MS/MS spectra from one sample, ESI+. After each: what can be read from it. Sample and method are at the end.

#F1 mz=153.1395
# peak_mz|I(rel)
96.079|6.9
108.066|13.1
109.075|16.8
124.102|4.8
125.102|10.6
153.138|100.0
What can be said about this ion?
Ion formula probably C9H17N2+. RT 6.4 min.

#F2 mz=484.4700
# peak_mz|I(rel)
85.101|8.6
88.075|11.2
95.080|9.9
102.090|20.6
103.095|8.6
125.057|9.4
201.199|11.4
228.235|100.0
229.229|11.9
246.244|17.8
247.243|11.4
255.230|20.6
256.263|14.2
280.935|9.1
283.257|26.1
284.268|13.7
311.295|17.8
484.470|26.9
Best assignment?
Ion formula probably C30H62NO3+. This scan alone may not settle the call. Some main peaks are unassigned, so the spectrum may be mixed. RT 6.6 min.

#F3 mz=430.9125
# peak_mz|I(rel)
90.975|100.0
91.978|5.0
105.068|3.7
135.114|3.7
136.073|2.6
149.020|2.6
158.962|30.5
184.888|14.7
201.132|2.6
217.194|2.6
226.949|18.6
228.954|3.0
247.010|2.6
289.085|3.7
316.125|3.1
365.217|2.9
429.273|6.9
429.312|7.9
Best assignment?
Reads as salt cluster ion (C6H6O12Na7+). Estimated probability 0.84. RT 6.9 min.

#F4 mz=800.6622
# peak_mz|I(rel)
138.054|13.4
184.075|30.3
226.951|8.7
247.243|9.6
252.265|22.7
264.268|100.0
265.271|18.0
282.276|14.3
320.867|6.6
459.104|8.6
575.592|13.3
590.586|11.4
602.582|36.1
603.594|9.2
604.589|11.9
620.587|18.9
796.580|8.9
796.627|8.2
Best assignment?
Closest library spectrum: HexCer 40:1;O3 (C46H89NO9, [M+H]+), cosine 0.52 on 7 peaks; too weak to name it. RT 6.7 min.

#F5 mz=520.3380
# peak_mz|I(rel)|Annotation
86.096|13.6|C5H12N+
99.988|6.9|
104.104|14.5|
184.073|100.0|C5H15NO4P+
247.172|5.8|
311.121|5.4|
357.279|6.1|C24H37O2+
395.228|10.7|
413.236|6.8|
431.249|38.9|
432.250|12.9|
437.264|6.6|C21H42O7P+ (C5H9N lost)
449.255|28.8|
450.262|9.3|C21H41NO7P+ (C5H10 lost)
457.284|5.8|
467.269|41.0|
477.248|7.6|
489.205|5.5|
Best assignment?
C26H51NO7P+; most likely C26H50NO7P as [M+H]+. No structure assigned. Estimated probability 0.92. RT 6.0 min.

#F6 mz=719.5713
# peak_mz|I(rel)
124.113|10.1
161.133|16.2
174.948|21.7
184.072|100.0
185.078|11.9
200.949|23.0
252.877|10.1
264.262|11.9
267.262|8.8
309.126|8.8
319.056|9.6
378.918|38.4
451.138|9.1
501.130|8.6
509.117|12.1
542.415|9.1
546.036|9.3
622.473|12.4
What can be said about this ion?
Ion formula probably C39H80N2O7P+. RT 6.3 min.

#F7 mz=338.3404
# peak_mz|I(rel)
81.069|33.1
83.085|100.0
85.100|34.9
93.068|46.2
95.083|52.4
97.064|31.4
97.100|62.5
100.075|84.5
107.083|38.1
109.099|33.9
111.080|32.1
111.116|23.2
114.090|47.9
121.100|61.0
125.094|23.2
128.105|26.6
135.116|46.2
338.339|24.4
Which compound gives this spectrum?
Ion formula C22H44NO+; adduct and structure open. This scan alone may not settle the call. RT 6.4 min.

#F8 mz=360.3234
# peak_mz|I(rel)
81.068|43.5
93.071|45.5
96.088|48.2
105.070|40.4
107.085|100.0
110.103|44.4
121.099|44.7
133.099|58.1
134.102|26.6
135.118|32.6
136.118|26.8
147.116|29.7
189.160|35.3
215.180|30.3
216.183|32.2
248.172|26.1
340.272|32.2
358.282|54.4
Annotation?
Ion formula C22H43NNaO+; adduct and structure open. Another ion of the same compound would help confirm this. Some main peaks are unassigned, so the spectrum may be mixed. RT 6.1 min.

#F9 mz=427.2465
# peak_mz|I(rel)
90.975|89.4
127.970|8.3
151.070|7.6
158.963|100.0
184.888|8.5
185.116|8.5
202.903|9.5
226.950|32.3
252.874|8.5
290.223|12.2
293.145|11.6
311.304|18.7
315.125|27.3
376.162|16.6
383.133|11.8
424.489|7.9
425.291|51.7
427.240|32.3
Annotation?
Ion formula probably C24H36NaO5+. This scan alone may not settle the call. Some main peaks are unassigned, so the spectrum may be mixed. RT 7.0 min.

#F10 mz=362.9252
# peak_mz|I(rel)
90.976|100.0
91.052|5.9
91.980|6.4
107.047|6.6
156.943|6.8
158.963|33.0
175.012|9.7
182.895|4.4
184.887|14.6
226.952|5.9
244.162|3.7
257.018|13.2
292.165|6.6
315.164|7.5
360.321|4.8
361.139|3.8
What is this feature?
Likely inorganic or metal-containing ion. Estimated probability 0.80. RT 6.8 min.

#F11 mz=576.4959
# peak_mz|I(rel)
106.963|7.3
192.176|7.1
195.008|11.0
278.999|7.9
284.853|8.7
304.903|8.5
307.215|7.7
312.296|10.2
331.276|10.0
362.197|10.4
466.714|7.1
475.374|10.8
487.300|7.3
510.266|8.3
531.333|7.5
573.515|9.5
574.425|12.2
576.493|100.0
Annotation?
Ion formula C34H67NNaO4+; adduct and structure open. Another ion of the same compound would help confirm this. RT 6.9 min.

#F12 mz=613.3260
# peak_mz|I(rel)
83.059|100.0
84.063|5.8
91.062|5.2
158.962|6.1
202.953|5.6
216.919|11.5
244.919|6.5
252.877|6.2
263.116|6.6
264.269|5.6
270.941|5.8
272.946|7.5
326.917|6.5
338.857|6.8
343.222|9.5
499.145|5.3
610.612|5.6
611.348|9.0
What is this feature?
Ion formula probably C34H37N12+. This scan alone may not settle the call. Some main peaks are unassigned, so the spectrum may be mixed. RT 6.9 min.

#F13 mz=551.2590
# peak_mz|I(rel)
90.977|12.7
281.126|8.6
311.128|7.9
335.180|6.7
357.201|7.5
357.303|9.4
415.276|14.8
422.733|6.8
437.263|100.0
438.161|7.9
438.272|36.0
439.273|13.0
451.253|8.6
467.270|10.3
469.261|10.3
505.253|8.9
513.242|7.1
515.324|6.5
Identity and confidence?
Ion formula probably C30H40NaO8+. This scan alone may not settle the call. RT 6.0 min.

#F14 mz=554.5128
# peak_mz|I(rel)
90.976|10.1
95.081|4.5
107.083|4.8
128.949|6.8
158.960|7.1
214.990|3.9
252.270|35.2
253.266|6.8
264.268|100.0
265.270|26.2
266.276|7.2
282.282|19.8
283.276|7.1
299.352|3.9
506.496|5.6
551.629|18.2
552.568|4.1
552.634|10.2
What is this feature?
Ion formula C34H68NO4+; adduct and structure open. This scan alone may not settle the call. RT 6.9 min.

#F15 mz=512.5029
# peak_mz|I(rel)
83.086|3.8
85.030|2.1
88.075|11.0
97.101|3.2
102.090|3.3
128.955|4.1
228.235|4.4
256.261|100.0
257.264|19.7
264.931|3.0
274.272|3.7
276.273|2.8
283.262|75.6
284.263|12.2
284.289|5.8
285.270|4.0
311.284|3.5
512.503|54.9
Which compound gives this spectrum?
Ion formula C32H66NO3+; adduct and structure open. This scan alone may not settle the call. RT 6.7 min.

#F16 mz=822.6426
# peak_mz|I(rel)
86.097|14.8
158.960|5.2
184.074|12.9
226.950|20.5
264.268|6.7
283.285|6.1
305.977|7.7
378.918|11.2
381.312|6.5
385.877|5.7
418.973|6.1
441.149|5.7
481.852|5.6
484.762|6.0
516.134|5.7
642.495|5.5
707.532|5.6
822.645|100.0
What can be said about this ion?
Fragments with one fitting formula: 86.097 C5H12N+. RT 6.6 min.

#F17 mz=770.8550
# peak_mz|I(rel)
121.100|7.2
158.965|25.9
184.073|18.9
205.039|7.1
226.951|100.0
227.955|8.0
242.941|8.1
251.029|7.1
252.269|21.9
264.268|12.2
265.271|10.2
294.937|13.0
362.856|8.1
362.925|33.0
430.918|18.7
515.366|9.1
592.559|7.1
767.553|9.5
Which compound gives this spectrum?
Reads as salt cluster ion (C11H7O18F6Na10+). This scan alone may not settle the call. Estimated probability 0.86. RT 7.0 min.

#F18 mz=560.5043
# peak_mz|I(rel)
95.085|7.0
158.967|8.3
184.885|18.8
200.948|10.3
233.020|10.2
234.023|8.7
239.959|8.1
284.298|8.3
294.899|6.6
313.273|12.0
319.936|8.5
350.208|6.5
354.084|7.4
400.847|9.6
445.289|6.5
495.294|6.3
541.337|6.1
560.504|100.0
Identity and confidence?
Ion formula probably C34H67NNaO3+. Another ion of the same compound would help confirm this. RT 6.8 min.

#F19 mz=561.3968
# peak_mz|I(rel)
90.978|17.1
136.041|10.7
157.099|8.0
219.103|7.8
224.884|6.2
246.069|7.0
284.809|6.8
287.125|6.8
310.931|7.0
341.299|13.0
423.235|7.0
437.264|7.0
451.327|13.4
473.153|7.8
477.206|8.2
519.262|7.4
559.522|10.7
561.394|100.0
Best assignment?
Ion formula probably C28H58NaO9+. This scan alone may not settle the call. RT 6.7 min.

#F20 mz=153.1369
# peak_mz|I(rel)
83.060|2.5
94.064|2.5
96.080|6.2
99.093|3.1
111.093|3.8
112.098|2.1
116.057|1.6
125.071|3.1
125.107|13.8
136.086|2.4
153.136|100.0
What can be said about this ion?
Mass differences fit C2H4 to 125.107, C3H9N to 94.064. Fragments with one fitting formula: 125.107 C7H13N2+, 96.080 C6H10N+, 94.064 C6H8N+, 83.060 C4H7N2+. RT 7.0 min.

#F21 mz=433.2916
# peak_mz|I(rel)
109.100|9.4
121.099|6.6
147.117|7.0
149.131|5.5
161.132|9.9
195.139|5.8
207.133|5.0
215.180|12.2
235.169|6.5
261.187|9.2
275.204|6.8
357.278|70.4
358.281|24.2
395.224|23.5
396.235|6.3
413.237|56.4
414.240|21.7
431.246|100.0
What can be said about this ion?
Ion formula C24H42NaO5+; adduct and structure open. Another ion of the same compound would help confirm this. Some main peaks are unassigned, so the spectrum may be mixed. RT 6.0 min.

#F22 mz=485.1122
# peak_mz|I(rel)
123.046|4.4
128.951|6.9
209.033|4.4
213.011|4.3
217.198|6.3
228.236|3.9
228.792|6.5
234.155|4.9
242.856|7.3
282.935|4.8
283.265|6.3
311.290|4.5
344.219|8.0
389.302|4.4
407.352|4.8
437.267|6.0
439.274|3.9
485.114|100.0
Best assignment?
Ion formula C23H21F3N2NaO3S+; adduct and structure open. Another ion of the same compound would help confirm this. RT 6.8 min.

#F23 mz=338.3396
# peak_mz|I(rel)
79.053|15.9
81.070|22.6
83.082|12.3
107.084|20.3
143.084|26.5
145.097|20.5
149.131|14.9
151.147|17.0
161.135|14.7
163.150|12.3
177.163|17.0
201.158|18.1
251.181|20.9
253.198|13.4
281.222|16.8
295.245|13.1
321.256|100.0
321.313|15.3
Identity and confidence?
Ion formula C22H44NO+; adduct and structure open. This scan alone may not settle the call. Some main peaks are unassigned, so the spectrum may be mixed. RT 6.0 min.

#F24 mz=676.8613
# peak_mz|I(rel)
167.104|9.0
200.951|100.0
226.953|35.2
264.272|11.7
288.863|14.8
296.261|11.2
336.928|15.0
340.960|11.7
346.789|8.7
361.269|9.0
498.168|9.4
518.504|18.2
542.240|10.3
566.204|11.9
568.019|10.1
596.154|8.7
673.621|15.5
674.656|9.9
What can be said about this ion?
Likely inorganic or metal-containing ion. This scan alone may not settle the call. Estimated probability 0.77. RT 6.8 min.

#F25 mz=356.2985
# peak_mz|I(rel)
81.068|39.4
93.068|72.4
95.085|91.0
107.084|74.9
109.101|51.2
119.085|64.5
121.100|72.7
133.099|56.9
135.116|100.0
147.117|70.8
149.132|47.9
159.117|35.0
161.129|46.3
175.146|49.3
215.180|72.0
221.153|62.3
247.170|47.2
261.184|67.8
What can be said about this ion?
Fragments with one fitting formula: 147.117 C11H15+, 135.116 C10H15+, 119.085 C9H11+, 109.101 C8H13+, 95.085 C7H11+. RT 6.1 min.

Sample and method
Acquired on: maXis
Medium: fecal culture medium with bile salts
Strain: Bacteroides dorei CL02T00C15
Time: 72 h anaerobic incubation
Method: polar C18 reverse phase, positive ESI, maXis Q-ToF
Extract: methanol
Run type: medium control
Study: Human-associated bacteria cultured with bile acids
